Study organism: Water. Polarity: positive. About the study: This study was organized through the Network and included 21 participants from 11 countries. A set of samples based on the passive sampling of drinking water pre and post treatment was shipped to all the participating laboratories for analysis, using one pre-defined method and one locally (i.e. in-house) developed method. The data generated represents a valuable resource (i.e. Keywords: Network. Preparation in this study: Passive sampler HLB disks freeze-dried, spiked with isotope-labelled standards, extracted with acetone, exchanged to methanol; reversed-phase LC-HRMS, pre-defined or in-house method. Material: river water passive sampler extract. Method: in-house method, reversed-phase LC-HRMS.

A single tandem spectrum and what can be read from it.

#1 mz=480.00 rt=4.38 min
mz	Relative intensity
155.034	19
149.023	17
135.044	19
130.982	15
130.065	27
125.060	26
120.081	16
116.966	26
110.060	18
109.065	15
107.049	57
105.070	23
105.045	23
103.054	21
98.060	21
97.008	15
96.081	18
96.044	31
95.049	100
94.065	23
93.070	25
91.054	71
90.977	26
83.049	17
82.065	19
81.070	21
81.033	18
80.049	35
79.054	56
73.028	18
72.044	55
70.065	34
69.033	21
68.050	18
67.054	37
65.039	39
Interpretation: Small ions: 155.034 C7H7O4+, 130.065 C9H8N+, 125.060 C7H9O2+, 120.081 C8H10N+, 110.060 C6H8NO+, 109.065 C7H9O+, 107.049 C7H7O+, 105.070 C8H9+, 105.045 C6H5N2+, 103.054 C8H7+, 98.060 C5H8NO+, 96.081 C6H10N+, 96.044 C5H6NO+, 95.049 C6H7O+, 94.065 C6H8N+, 93.070 C7H9+, 91.054 C7H7+, 83.049 C5H7O+, 82.065 C5H8N+, 81.070 C6H9+, 81.033 C5H5O+, 80.049 C5H6N+, 79.054 C6H7+, 73.028 C3H5O2+, 72.044 C3H6NO+, 70.065 C4H8N+, 69.033 C4H5O+, 68.050 C4H6N+, 67.054 C5H7+, 65.039 C5H5+. Possible markers: 130.065 (indole methylene), 120.081 (phenylalanine immonium), 91.054 (benzyl or tropylium). No formula scored well. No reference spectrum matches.
